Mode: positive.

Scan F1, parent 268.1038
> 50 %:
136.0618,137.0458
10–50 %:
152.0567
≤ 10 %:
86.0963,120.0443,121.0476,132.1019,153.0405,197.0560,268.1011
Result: Likely Adenosine, Nc1ncnc2c1ncn2C1OC(CO)C(O)C1O (C10H13N5O4, [M+H]+). Likely class: Purine nucleosides. Elutes at 1.1 min.
Fragment ions: 120.0443 C7H6NO+; 136.0618 C5H6N5+ protonated adenine; 137.0458 C5H5N4O+; 152.0567 C5H6N5O+; 153.0405 C5H5N4O2+; 197.0560 C8H9N2O4+; 268.1011 C10H14N5O4+ (precursor)
Candidates for C10H13N5O4 [M+H]+, with the chance of each: Adenosine, Nc1ncnc2c1ncn2C1OC(CO)C(O)C1O (78%); other (22%)

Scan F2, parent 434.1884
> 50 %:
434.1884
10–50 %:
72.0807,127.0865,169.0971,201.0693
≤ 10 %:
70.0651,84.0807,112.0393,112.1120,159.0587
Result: Ion C17H32N5O4S2+, likely [M+H]+ of C17H31N5O4S2; structure open. Elutes at 1.1 min.
Fragment ions: 70.0651 C4H8N+; 72.0807 C4H10N+; 84.0807 C5H10N+; 112.0393 C5H6NO2+; 112.1120 C7H14N+; 127.0865 C6H11N2O+; 159.0587 C6H11N2OS+; 169.0971 C8H13N2O2+; 434.1884 C17H32N5O4S2+ (precursor)

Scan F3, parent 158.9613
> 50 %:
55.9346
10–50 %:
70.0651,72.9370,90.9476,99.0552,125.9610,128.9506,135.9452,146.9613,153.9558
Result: Likely inorganic or metal-containing ion. Elutes at 1.2 min.

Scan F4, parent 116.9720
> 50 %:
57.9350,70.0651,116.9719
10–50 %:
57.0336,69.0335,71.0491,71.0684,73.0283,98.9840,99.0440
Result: Not annotated. Elutes at 1.1 min.

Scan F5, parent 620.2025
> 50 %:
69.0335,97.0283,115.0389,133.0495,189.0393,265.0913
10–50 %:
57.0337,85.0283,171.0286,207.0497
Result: Ion C22H38NO19+, likely [M+NH4]+ of C22H34O19; structure open. Likely class: Organooxygen compounds. Elutes at 1.1 min.
Fragment ions: 57.0337 C3H5O+; 69.0335 C4H5O+; 85.0283 C4H5O2+; 97.0283 C5H5O2+; 115.0389 C5H7O3+; 133.0495 C5H9O4+; 171.0286 C7H7O5+; 189.0393 C7H9O6+; 207.0497 C7H11O7+; 265.0913 C10H17O8+
Candidates for C22H34O19 [M+NH4]+, with the chance of each: Ribocitrin, O=C(O)CCC(CC(=O)O)(OC1OC(CO)C(OC2OC(CO)C(O)C2OC2OC(CO)C(O)C2O)C1O)C(=O)O (43%); O=C(O)CCC(CC(=O)O)(OC1OC(CO)C(OC2OC(CO)C(O)C2O)C1OC1OC(CO)C(O)C1O)C(=O)O (11%); other (46%)

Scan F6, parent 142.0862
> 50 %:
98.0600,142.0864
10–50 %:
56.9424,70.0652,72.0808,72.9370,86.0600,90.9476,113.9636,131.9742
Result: The ion is C7H12NO2+. Elutes at 1.1 min.

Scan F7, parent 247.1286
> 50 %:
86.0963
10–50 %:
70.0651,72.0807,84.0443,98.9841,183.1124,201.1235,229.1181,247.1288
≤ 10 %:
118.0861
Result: Ion C10H19N2O5+, likely [M+H]+ of C10H18N2O5; structure open. Elutes at 1.1 min.
Fragment ions: 70.0651 C4H8N+; 72.0807 C4H10N+; 84.0443 C4H6NO+; 86.0963 C5H12N+; 118.0861 C5H12NO2+; 183.1124 C9H15N2O2+; 201.1235 C9H17N2O3+; 229.1181 C10H17N2O4+; 247.1288 C10H19N2O5+ (precursor)
Candidates for C10H18N2O5 [M+H]+, with the chance of each: Ile-Asp, CCC(C)C(N)C(=O)NC(CC(=O)O)C(=O)O (13%); Leu-Asp, CC(C)CC(N)C(=O)NC(CC(=O)O)C(=O)O (11%); Asp-Ile, CCC(C)C(NC(=O)C(N)CC(=O)O)C(=O)O (7%); other (69%)

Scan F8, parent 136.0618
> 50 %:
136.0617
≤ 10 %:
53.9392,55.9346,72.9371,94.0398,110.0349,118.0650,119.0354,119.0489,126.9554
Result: The ion is C5H6N5+. Elutes at 1.1 min.

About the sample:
Organism: Mus musculus
Instrument: Q Exactive
Extract: 70% methanol
Genotype: Baat knockout
Material: feces
Study: BAAT knockout mouse metabolome
